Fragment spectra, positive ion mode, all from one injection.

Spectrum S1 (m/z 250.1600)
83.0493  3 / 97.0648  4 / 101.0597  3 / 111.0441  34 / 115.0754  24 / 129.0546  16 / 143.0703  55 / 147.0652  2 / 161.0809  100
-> Fragments with one fitting formula: 115.0754 C6H11O2+. No formula scored well. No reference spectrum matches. tR 5.7 min.

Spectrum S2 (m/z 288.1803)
85.0285  100 C4H5O2+ / 95.0855  12 C7H11+ / 121.1012  14 C9H13+ / 165.0912  15 / 193.0858  17 C11H13O3+ (C3H13NO2 lost) / 197.1174  15 C11H17O3+ (C3H9NO2 lost) / 211.0969  15 C11H15O4+ (C3H11NO lost) / 211.1326  17 C12H19O3+ (C2H7NO2 lost) / 225.1126  20 C12H17O4+ (C2H9NO lost) / 229.1435  21 C12H21O4+ (C2H5NO lost) / 253.1433  13 C14H21O4+ (H2O + NH3 lost) / 256.1527  12 / 271.1198  14 / 271.1523  12
-> Ion formula probably C14H26NO5+. (p = 0.81). tR 5.8 min.

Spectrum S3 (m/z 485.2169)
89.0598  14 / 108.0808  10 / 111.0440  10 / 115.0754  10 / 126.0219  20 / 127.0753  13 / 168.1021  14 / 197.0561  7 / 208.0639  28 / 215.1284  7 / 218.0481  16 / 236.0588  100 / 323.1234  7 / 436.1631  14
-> Fragments with one fitting formula: 127.0753 C7H11O2+, 115.0754 C6H11O2+, 111.0440 C6H7O2+, 108.0808 C7H10N+, 89.0598 C4H9O2+. Ranked ion formulas (unconfirmed): C28H29N4O4+ (88% of fragment height). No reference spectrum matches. tR 6.0 min.

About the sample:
Source given for the study: environmental samples
Acquired on: Q Exactive
Material: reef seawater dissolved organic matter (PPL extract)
Setting: coral reef, Moorea
Extract: solid-phase extraction (PPL)
Title: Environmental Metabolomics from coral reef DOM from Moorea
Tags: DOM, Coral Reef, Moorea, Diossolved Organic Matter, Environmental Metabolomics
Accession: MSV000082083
